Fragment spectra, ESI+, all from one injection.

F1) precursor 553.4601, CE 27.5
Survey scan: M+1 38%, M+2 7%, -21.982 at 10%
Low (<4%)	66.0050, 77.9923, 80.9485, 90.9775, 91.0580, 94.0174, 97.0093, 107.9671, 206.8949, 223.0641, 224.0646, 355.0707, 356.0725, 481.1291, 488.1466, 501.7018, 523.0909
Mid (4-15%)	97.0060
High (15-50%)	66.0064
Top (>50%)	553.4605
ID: Ion formula C35H62NaO3+; adduct and structure open. Another ion of the same compound would help confirm this. Elutes at 30.3 min.

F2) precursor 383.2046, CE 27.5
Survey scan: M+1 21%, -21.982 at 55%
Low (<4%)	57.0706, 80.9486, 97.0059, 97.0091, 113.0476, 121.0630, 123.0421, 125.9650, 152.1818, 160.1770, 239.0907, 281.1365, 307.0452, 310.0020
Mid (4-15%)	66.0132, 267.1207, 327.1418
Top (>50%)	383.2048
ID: Likely Tributyl citrate, CCCCOC(=O)CC(O)(CC(=O)OCCCC)C(=O)OCCCC or a close isomer (C18H32O7, [M+Na]+). Class: Carboxylic acids and derivatives. (p = 0.80). Elutes at 30.3 min.
Chance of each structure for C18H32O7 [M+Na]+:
  Tributyl citrate, CCCCOC(=O)CC(O)(CC(=O)OCCCC)C(=O)OCCCC: 43%
  tris(2-methylpropyl) 2-hydroxypropane-1,2,3-tricarboxylate, CC(C)COC(=O)CC(O)(CC(=O)OCC(C)C)C(=O)OCC(C)C: 5%
  other: 52%
Fragment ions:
  57.0706 C4H9+
  121.0630 C6H10NaO+
  123.0421 C5H8NaO2+
  239.0907 C10H16NaO5+ (C8H16O2 lost)
  267.1207 C12H20NaO5+ (C6H12O2 lost)
  281.1365 C13H22NaO5+ (C5H10O2 lost)
  327.1418 C14H24NaO7+ (C4H8 lost)
  383.2048 C18H32NaO7+ (precursor)

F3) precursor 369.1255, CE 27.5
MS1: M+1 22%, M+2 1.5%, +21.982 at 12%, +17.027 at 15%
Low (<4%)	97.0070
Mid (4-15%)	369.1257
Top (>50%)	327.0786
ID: [M+H]+ of C21H21O4P; best candidate, uncertain: 2-Isopropylphenyl diphenyl phosphate, CC(C)c1ccccc1OP(=O)(Oc1ccccc1)Oc1ccccc1. Class: Organic phosphoric acids and derivatives. (p = 0.57). Elutes at 30.3 min.
Chance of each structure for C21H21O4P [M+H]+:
  2-Isopropylphenyl diphenyl phosphate, CC(C)c1ccccc1OP(=O)(Oc1ccccc1)Oc1ccccc1: 57%
  diphenyl (4-propan-2-ylphenyl) phosphate, CC(C)c1ccc(OP(=O)(Oc2ccccc2)Oc2ccccc2)cc1: 16%
  other: 27%
Fragment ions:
  327.0786 C18H16O4P+ (C3H6 lost)
  369.1257 C21H22O4P+ (precursor)

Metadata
Organism or sample type: Homo sapiens
MS platform: Thermo Q Exactive Orbitrap
Material: Adipocyte spheroids
Treatment: adipogenic differentiation cocktail
Time: day 6
Extract: hexane phase
Strain: TERT-hWA
Method: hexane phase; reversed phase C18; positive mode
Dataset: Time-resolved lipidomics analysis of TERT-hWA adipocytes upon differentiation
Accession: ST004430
